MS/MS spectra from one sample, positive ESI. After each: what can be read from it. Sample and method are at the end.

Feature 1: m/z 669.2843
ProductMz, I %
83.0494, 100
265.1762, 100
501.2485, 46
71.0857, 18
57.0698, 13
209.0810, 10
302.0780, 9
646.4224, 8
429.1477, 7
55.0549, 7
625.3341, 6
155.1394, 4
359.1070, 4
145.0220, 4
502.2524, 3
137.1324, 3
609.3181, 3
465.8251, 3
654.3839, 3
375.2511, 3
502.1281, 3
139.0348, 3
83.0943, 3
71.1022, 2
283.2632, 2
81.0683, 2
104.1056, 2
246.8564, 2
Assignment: Fragments with one fitting formula: 71.0857 C5H11+, 57.0698 C4H9+, 55.0549 C4H7+. No confident formula. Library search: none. tR 309 s.

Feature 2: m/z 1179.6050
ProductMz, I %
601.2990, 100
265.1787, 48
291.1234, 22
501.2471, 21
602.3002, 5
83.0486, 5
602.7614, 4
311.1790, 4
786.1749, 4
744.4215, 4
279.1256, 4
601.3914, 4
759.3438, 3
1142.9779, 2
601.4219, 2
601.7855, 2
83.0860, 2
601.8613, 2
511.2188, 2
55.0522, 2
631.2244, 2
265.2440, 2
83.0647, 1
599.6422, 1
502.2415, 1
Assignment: Best ion formula, uncertain: C62H92NaO20+. Much of the strong signal is not assigned to this ion. tR 310 s.

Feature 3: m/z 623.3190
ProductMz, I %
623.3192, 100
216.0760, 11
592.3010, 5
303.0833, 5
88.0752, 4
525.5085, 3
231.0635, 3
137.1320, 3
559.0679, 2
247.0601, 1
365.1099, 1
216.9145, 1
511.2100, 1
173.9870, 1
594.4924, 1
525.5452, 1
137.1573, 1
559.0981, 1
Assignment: Fragments with one fitting formula: 137.1320 C10H17+, 88.0752 C4H10NO+. No confident formula. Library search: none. tR 312 s.

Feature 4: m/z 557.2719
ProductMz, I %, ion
557.2715, 100, C29H42NaO9+ (precursor)
291.1223, 18, C16H19O5+
457.2193, 12, 
83.0494, 9, C5H7O+
374.0967, 3, C17H19NaO8+•
435.2341, 2, 
358.0666, 1, 
372.1033, 1, 
191.0675, 1, C9H12NaO3+
371.1051, 1, 
101.0698, 1, 
372.2303, 1, 
299.0888, 1, 
373.0928, 1, 
292.1261, 1, 
295.1305, 1, 
259.0983, 1, 
Assignment: C29H42NaO9+; most likely C29H42O9 as [M+Na]+. No structure assigned. tR 314 s.

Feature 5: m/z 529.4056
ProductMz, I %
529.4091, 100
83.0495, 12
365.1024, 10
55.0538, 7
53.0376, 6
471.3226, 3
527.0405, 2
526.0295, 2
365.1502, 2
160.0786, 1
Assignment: Fragments with one fitting formula: 83.0495 C5H7O+, 55.0538 C4H7+. No confident formula. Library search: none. tR 327 s.

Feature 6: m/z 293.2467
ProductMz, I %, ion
67.0541, 100, C5H7+
81.0691, 68, C6H9+
109.1016, 36, C8H13+
123.1170, 26, C9H15+
95.0851, 20, C7H11+
69.0694, 14, C5H9+
121.1005, 14, C9H13+
119.0850, 11, C9H11+
93.0704, 11, C7H9+
86.0669, 9, 
147.1155, 9, C11H15+
43.0541, 8, C3H7+
177.1653, 8, 
135.1155, 8, C10H15+
123.0798, 7, C8H11O+
276.1104, 6, 
66.0460, 6, 
251.1993, 6, C16H27O2+ loss of C3H6
137.1318, 6, C10H17+
107.0866, 5, 
261.2198, 5, C18H29O+ loss of CH4O
57.0692, 5, C4H9+
122.1041, 5, 
67.0839, 4, 
125.0941, 4, 
219.9605, 3, 
149.1330, 3, 
79.0518, 3, 
Assignment: A weak lead: FA 18:3 methyl ester, C19H32O2, [M+H]+. tR 331 s.

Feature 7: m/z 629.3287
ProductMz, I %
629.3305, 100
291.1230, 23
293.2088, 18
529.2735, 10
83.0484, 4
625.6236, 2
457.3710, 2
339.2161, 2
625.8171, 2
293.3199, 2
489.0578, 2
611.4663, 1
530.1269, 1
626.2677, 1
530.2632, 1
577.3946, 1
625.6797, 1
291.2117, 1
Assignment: Formula candidates: C28H54O13P+ 0.26; C33H50NaO10+ 0.09; C42H45O5+ 0.08. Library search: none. tR 345 s.

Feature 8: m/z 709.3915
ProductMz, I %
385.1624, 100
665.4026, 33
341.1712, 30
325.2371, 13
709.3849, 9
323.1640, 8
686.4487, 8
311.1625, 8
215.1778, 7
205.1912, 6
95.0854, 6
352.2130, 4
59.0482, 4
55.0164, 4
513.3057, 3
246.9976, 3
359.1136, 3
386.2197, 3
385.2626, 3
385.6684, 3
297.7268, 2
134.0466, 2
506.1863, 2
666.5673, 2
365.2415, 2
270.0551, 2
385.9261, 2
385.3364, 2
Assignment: Precursor loses CO2 to 665.4026. Fragments with one fitting formula: 95.0854 C7H11+. Formula candidates: C39H58NaO10+ 0.12. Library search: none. tR 350 s.

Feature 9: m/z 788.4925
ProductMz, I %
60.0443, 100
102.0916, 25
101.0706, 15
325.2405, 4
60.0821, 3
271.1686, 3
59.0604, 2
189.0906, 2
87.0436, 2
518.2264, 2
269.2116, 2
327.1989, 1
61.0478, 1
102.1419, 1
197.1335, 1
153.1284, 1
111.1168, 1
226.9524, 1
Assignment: Fragments with one fitting formula: 102.0916 C5H12NO+, 101.0706 C4H9N2O+, 60.0443 C2H6NO+. No confident formula. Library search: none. tR 353 s.

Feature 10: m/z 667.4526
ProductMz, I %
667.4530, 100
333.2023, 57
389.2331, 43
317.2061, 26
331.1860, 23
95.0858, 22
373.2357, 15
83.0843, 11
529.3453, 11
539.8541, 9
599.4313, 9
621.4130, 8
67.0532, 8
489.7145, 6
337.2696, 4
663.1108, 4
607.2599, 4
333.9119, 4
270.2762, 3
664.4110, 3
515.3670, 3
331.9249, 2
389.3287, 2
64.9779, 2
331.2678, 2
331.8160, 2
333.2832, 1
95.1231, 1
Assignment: Precursor loses C2H6O to 621.4130. Fragments with one fitting formula: 95.0858 C7H11+, 83.0843 C6H11+. Formula candidates: C39H64NaO7+ 0.09. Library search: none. tR 353 s.

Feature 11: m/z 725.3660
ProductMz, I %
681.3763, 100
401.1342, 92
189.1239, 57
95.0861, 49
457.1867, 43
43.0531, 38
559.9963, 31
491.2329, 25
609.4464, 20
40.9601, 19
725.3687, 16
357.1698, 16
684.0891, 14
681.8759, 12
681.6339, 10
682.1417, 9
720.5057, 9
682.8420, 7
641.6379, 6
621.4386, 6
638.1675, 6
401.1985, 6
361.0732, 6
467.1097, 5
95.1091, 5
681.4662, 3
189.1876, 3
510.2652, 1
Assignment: Precursor loses CO2 to 681.3763. Fragments with one fitting formula: 95.0861 C7H11+, 43.0531 C3H7+. No confident formula. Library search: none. tR 354 s.

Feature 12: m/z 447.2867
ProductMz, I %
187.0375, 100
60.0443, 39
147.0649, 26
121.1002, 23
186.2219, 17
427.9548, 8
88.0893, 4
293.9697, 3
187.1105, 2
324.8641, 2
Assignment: Fragments with one fitting formula: 60.0443 C2H6NO+. Formula candidates: C25H39N2O5+ 0.13. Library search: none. tR 362 s.

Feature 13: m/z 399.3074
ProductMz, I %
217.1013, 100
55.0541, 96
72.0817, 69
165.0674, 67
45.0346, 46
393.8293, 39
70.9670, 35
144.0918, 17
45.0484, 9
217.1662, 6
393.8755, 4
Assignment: Fragments with one fitting formula: 72.0817 C4H10N+, 55.0541 C4H7+. No confident formula. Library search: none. tR 375 s.

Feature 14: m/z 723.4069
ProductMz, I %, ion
723.4081, 100, C40H60NaO10+ (precursor)
399.1757, 10, C21H28NaO6+
60.0443, 2, 
400.1769, 1, 
631.4500, 1, 
386.4035, 1, 
Assignment: Best ion formula, uncertain: C40H60NaO10+. A better scan would help confirm this. tR 387 s.

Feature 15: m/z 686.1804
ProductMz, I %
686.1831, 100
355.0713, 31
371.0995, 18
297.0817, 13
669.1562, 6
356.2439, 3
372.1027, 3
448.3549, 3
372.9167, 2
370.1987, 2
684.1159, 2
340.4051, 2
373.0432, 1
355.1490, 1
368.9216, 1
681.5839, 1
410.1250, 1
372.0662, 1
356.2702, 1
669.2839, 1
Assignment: Likely siloxane background ion. A better scan would help confirm this. tR 440 s.

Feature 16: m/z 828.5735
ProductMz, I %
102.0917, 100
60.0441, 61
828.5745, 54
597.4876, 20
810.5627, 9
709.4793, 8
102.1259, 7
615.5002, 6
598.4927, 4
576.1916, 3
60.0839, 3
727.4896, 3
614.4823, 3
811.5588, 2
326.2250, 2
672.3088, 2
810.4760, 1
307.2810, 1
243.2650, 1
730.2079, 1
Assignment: Fragments with one fitting formula: 102.0917 C5H12NO+, 60.0441 C2H6NO+. No confident formula. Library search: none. tR 584 s.

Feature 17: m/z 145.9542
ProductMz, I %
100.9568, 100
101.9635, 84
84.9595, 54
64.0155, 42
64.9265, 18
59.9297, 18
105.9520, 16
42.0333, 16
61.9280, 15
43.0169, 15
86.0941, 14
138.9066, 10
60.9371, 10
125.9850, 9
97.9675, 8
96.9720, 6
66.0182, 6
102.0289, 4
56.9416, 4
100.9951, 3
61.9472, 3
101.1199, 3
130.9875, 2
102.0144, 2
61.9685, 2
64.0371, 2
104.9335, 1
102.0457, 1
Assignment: Likely inorganic or metal-containing ion. A better scan would help confirm this. tR 593 s.

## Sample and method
Source: Thapsia garganica
Preparation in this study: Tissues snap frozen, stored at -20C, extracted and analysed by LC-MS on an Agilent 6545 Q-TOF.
Data set: Thapsia Chemical Defense
Keywords: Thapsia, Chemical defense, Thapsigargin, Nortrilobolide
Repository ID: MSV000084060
